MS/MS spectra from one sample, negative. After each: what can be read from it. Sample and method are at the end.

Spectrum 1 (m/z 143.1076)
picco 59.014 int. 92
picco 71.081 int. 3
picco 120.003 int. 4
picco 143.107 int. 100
C8H15O2-; most likely C8H16O2 as [M-H]-. No structure assigned. RT = 2.2 min Energy setting: 35.
Candidates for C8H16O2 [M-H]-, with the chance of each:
- Hexyl acetate, CCCCCCOC(C)=O (0.25)
- none of these (0.75)
Fragment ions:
- m/z 59.014 C2H3O2- (loss of C6H12)
- m/z 143.107 C8H15O2- (precursor)

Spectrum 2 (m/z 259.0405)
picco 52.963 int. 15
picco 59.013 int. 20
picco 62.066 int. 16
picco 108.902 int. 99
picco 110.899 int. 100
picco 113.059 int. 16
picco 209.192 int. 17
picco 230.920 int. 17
Reads as inorganic or metal-containing ion. This scan alone may not settle the call. RT = 2.1 min Energy setting: 35.

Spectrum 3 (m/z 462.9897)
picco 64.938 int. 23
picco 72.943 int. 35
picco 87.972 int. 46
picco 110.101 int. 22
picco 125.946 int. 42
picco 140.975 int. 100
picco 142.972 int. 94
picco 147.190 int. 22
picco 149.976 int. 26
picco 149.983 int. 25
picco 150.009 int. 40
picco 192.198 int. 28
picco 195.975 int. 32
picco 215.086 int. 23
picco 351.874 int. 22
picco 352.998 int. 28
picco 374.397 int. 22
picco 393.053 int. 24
Reads as inorganic or metal-containing ion. RT = 2.1 min Energy setting: 35.

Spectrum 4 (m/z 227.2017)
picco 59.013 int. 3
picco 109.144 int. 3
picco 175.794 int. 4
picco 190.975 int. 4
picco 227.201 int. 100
Ion formula probably C14H27O2-. RT = 2.1 min Energy setting: 35.

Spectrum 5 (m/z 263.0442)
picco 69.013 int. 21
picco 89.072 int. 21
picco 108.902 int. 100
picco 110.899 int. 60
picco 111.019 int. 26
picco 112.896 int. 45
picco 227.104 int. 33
Reads as inorganic or metal-containing ion. RT = 2.1 min Energy setting: 35.

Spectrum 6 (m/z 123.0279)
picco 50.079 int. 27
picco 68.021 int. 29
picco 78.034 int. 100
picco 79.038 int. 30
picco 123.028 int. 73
Ion formula probably C6H4NO2-. What was isolated is the M+1 isotope of that ion. RT = 2.1 min Energy setting: 35.

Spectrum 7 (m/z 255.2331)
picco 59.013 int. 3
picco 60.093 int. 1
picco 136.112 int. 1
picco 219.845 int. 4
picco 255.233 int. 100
Ion formula probably C16H31O2-. May be an in-source fragment. RT = 2.2 min Energy setting: 35.

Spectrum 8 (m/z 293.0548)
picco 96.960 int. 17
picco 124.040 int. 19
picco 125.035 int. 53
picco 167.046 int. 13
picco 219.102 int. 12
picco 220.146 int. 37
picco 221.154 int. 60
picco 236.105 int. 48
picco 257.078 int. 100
Tentatively 5-Methyluridine, Cc1cn(C2OC(CO)C(O)C2O)c(=O)[nH]c1=O or a related isomer (C10H14N2O6, [M+Cl]-). RT = 2.1 min Energy setting: 35.
Candidates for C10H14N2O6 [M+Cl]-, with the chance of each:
- 5-Methyluridine, Cc1cn(C2OC(CO)C(O)C2O)c(=O)[nH]c1=O (0.45)
- 3-Methyluridine, Cn1c(=O)ccn(C2OC(CO)C(O)C2O)c1=O (0.05)
- Cc1cc(=O)[nH]c(=O)n1C1OC(CO)C(O)C1O (0.04)
- Cc1cn(C2OC(CO)C(O)C2O)c(=O)c[n+]1[O-] (0.03)
- none of these (0.43)
Fragment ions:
- m/z 124.040 C6H6NO2-
- m/z 125.035 C5H5N2O2-
- m/z 167.046 C7H7N2O3-
- m/z 257.078 C10H13N2O6- (loss of HCl)

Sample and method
Organism or sample type: Vibrio cholerae
Instrument: Thermo Fusion Orbitrap
Sample: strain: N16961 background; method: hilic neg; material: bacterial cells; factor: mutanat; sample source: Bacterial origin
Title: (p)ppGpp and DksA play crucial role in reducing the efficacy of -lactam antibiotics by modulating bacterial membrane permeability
